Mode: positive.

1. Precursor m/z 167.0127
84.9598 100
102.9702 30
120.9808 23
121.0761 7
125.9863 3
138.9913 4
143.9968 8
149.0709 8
Likely inorganic or metal-containing ion. Estimated probability 0.80. Observed at 82 s.

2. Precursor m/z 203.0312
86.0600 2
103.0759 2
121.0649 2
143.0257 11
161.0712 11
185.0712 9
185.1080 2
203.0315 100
Composition C9H8NaO4+; not identified further. This ion alone may not settle the call. Observed at 84 s.

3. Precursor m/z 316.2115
81.0700 5 C6H9+
84.0808 6 C5H10N+
85.0648 6 C5H9O+
86.0966 2
99.0440 5 C5H7O2+
102.0912 7 C5H12NO+
115.0388 6 C5H7O3+
116.0706 5 C5H10NO2+
116.1069 26 C6H14NO+
123.1167 13 C9H15+ (C7H15NO5 lost)
144.0656 3
159.0651 26 C7H11O4+ (C9H19NO lost)
173.1286 4
176.0916 22 C7H14NO4+ (C9H16O lost)
216.1230 99 C10H18NO4+ (C6H12O lost)
316.2114 100 precursor
[M+H]+ of C16H29NO5; best candidate, uncertain: COC(=O)CCC(=O)OCCN1C(C)(C)CC(O)CC1(C)C. Estimated probability 0.67. Observed at 86 s.
Chance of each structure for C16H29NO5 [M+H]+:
  COC(=O)CCC(=O)OCCN1C(C)(C)CC(O)CC1(C)C (67%)
  C=C(CC(=O)OC)OOCCN1C(C)(C)CC(O)CC1(C)C (7%)
  COC(=O)CCC(=O)OCCN1C(C)(C)CCC(O)C1(C)C (3%)
  something else (23%)

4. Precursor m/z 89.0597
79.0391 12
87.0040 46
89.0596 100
Composition C4H9O2+; not identified further. This scan alone may not settle the call. Observed at 88 s.

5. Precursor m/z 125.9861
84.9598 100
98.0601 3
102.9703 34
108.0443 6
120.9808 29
Probably not a sample metabolite as such: calcium adduct ion, CaC3H4NO2+. Estimated probability 0.65. Observed at 89 s.

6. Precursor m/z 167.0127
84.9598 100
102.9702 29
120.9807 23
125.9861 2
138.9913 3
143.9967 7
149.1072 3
Likely inorganic or metal-containing ion. Estimated probability 0.80. Observed at 89 s.

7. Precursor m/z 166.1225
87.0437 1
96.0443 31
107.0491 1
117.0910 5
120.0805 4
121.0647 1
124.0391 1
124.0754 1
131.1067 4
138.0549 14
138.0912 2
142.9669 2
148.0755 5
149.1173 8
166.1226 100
Best ion formula, uncertain: C10H16NO+. Observed at 92 s.

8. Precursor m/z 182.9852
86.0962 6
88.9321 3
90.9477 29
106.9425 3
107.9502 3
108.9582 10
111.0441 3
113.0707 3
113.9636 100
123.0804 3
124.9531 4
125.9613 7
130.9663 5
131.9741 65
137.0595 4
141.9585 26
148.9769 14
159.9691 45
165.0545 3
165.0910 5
Likely inorganic or metal-containing ion. Estimated probability 0.80. Observed at 93 s.

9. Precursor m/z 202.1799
81.0699 11 C6H9+ (C5H15NO2 lost)
84.0441 2 C4H6NO+ (C7H18O lost)
85.0647 6 C5H9O+ (C6H15NO lost)
102.0913 40 C5H12NO+ (C6H12O lost)
108.0441 11
123.1166 32 C9H15+ (C2H9NO2 lost)
126.0550 16
128.0972 1
146.1166 6 C7H16NO2+ (C4H8 lost)
167.0701 2
184.0769 7
185.0807 3
197.0065 1
202.1799 100 precursor
[M+H]+ of C11H23NO2, probably 4-Hydroxy-1-(2-hydroxyethyl)-2,2,6,6-tetramethylpiperidine, CC1(C)CC(O)CC(C)(C)N1CCO. Estimated probability 0.76. Observed at 94 s.
Chance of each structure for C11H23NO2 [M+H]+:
  4-Hydroxy-1-(2-hydroxyethyl)-2,2,6,6-tetramethylpiperidine, CC1(C)CC(O)CC(C)(C)N1CCO (76%)
  1-(1-hydroxyethyl)-2,2,6,6-tetramethylpiperidin-4-ol, CC(O)N1C(C)(C)CC(O)CC1(C)C (5%)
  something else (19%)

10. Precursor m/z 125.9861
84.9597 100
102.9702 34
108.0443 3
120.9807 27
Probably not a sample metabolite as such: calcium adduct ion, CaC3H4NO2+. Estimated probability 0.65. Observed at 96 s.

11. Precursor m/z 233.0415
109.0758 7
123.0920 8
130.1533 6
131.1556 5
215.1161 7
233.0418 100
Best ion formula, uncertain: C5H14O8P+. This scan alone may not settle the call. Observed at 98 s.

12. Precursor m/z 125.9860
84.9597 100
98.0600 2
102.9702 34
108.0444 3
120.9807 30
Probably not a sample metabolite as such: calcium adduct ion, CaC3H4NO2+. Estimated probability 0.65. Observed at 101 s.

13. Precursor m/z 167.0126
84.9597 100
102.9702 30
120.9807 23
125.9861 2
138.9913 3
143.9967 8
Likely inorganic or metal-containing ion. Estimated probability 0.80. Observed at 101 s.

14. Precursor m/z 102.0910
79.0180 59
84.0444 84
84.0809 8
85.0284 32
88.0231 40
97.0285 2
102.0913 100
Composition C5H12NO+; not identified further. Observed at 104 s.

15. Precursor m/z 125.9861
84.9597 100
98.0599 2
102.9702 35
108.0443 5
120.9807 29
Probably not a sample metabolite as such: calcium adduct ion, CaC3H4NO2+. Estimated probability 0.65. Observed at 107 s.

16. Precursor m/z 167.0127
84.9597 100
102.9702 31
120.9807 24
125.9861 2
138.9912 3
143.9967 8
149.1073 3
Likely inorganic or metal-containing ion. Estimated probability 0.80. Observed at 107 s.

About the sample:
Organism or sample type: Homo sapiens
Acquired on: Q Exactive
Clinical group: no disease reported
Method: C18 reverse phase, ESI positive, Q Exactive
Extract: methanol-water (1:1)
Material: tooth powder
Dataset: phase2 1000 teeth
Keywords: Teeth, Stains
Repository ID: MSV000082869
